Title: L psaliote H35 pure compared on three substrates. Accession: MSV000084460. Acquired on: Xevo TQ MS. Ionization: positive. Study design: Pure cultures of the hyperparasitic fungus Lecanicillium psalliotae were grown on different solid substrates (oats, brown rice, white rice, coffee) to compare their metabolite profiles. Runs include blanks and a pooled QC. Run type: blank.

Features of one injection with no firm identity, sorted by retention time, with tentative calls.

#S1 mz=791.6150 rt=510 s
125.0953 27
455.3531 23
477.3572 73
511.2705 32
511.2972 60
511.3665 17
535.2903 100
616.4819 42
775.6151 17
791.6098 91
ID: Best ion formula, uncertain: C49H84NaO6+. This ion alone may not settle the call.

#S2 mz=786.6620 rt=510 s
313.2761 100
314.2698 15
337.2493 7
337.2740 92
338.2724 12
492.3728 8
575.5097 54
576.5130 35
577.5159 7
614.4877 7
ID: Best ion formula, uncertain: C49H88NO6+. Likely class: Glycerolipids. (p = 0.88).
Peak formulas, by exact mass: 313.2761: C22H35N+• | 314.2698: C18H36NO3+ | 337.2740: C21H37O3+ | 576.5130: C37H68O4+•

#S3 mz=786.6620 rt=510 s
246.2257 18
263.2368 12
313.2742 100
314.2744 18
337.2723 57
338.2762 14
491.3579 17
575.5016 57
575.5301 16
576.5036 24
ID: Best ion formula, uncertain: C49H88NO6+. This scan alone may not settle the call.

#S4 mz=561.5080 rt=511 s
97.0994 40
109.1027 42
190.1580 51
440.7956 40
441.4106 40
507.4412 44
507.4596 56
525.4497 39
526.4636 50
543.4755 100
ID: Formula: undetermined. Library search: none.

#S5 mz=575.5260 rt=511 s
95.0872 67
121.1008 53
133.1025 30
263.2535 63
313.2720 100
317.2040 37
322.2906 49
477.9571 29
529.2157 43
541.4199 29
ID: Formula: undetermined. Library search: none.

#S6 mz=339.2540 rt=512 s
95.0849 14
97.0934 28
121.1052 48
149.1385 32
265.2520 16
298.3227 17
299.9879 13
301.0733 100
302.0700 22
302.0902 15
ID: Best ion formula, uncertain: C20H35O4+.

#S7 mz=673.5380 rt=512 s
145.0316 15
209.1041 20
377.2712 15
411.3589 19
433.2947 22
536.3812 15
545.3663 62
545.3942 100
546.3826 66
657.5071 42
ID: Formula: undetermined. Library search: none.

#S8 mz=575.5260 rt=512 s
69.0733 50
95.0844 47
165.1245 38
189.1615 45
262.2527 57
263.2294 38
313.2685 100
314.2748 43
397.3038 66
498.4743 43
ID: Formula: undetermined. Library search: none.

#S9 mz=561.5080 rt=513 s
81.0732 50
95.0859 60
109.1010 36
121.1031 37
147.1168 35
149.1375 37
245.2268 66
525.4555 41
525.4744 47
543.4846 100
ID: Formula: undetermined. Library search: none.

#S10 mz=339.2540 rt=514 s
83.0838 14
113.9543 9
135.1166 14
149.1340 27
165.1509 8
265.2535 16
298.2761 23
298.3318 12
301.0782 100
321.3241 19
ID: Best ion formula, uncertain: C20H35O4+.

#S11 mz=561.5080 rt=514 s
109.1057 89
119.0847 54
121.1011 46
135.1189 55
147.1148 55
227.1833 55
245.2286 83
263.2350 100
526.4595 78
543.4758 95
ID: Formula: undetermined. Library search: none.

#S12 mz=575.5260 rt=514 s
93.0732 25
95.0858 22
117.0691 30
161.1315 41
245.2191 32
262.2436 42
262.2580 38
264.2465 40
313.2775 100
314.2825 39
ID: Formula: undetermined. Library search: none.

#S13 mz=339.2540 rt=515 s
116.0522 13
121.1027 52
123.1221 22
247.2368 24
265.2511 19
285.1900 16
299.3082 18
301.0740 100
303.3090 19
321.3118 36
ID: Best ion formula, uncertain: C20H35O4+. This scan alone may not settle the call.

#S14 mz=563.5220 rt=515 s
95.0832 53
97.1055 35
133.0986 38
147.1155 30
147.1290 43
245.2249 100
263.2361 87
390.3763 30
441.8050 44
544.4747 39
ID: Formula: undetermined. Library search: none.

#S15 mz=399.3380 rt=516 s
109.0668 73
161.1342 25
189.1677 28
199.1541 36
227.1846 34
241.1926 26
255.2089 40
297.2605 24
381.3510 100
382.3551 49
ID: Formula: undetermined. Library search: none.
